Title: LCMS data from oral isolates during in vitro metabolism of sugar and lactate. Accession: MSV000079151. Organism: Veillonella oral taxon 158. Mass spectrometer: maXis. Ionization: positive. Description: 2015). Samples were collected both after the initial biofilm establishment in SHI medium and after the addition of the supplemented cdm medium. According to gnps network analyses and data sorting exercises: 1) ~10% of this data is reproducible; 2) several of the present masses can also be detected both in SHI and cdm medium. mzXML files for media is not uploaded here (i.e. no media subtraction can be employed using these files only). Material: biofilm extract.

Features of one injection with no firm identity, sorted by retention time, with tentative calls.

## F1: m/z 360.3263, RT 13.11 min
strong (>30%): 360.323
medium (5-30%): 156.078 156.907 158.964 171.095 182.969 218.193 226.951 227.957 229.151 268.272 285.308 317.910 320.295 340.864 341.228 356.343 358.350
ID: Best ion formula, uncertain: C22H43NNaO+. Another ion of the same compound would help confirm this.

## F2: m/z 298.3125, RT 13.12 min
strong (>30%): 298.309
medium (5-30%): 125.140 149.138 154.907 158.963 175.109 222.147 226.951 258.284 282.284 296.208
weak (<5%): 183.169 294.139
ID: Best ion formula, uncertain: C19H40NO+. This scan alone may not settle the call.

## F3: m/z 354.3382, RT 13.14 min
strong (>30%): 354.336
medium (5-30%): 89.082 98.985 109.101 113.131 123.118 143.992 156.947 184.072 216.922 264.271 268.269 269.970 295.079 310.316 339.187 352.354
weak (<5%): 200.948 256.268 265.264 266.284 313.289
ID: By mass alone: 123.118 C9H15+, 113.131 C8H17+.

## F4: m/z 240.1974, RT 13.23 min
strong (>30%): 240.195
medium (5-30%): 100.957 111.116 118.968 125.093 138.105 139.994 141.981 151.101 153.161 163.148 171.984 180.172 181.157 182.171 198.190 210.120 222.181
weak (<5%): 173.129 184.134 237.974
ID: Best ion formula, uncertain: C14H26NO2+.

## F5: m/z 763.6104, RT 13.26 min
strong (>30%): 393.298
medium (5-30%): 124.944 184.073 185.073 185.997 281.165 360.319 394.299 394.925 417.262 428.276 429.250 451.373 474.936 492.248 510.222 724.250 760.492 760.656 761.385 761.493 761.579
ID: Ion formula C44H84NaO8+; adduct and structure open. This scan alone may not settle the call.

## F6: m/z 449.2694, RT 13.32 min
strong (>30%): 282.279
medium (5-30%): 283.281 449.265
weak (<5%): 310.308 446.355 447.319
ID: Best ion formula, uncertain: C25H41N2OS2+. This scan alone may not settle the call.
Peak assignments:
  282.279: C18H36NO+
  449.265: precursor
Possible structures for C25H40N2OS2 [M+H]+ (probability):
  0.13 CCCCCCCCCCCCCCCC(=O)NCCSc1nc2ccccc2s1 (in silico)
  0.87 none of these

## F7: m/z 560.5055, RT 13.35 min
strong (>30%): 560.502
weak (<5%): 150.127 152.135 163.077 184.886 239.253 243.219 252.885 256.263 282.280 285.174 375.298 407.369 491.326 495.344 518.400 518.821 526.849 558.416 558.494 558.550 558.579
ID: Ion formula C34H67NNaO3+; adduct and structure open. Another ion of the same compound would help confirm this.

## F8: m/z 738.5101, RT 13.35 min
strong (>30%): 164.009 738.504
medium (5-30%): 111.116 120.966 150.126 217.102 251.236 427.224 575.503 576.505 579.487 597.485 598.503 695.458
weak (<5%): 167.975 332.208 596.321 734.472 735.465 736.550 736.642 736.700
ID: Best ion formula, uncertain: C39H74NNaO8P+.
Peak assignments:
  111.116: C8H15+
  695.458: C37H69NaO8P+ (C2H5N lost)
  738.504: precursor

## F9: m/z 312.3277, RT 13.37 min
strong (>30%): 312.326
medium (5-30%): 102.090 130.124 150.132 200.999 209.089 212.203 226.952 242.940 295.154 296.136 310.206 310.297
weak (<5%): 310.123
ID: Best ion formula, uncertain: C20H42NO+. This scan alone may not settle the call.

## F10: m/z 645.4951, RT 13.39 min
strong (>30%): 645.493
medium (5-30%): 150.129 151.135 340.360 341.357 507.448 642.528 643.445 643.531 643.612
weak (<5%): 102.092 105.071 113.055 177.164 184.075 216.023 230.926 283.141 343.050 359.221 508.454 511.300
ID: By mass alone: 150.129 C10H16N+.

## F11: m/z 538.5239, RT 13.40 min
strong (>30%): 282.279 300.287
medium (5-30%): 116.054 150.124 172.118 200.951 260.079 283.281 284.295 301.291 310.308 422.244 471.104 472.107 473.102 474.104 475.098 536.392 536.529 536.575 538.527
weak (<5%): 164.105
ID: Best ion formula, uncertain: C34H68NO3+. Class: Fatty Acyls.
Peak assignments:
  164.105: C10H14NO+
  282.279: C18H36NO+
  284.295: C18H38NO+
  300.287: C18H38NO2+
  310.308: C20H40NO+

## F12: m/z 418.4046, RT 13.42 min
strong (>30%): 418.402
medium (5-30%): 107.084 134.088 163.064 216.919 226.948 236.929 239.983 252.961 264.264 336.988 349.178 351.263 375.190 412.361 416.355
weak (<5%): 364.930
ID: Best ion formula, uncertain: C26H53NNaO+. Another ion of the same compound would help confirm this.

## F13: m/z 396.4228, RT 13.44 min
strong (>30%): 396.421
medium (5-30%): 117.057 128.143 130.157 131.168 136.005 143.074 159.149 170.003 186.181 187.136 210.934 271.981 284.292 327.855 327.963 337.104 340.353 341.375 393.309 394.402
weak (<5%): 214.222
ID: Best ion formula, uncertain: C26H54NO+. This scan alone may not settle the call.

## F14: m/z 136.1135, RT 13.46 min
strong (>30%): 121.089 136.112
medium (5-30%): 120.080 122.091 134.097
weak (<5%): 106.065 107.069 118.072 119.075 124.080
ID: Ion formula C9H14N+; adduct and structure open. This scan alone may not settle the call.
Peak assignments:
  106.065: C7H8N+ (C2H6 lost)
  120.080: C8H10N+ (CH4 lost)
  136.112: precursor

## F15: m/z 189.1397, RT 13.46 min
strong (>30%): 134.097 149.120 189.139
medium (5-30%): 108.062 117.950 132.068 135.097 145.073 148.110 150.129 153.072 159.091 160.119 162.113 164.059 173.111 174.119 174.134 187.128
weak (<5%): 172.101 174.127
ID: Ion C12H17N2+, likely [M+H]+ of C12H16N2; structure open. This scan alone may not settle the call.
Peak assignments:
  134.097: C9H12N+ (C3H5N lost)
  159.091: C10H11N2+ (C2H6 lost)
  189.139: precursor
Possible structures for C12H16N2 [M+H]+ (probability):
  0.27 2-(N,2,4,6-tetramethylanilino)acetonitrile, Cc1cc(C)c(N(C)CC#N)c(C)c1
  0.73 none of these
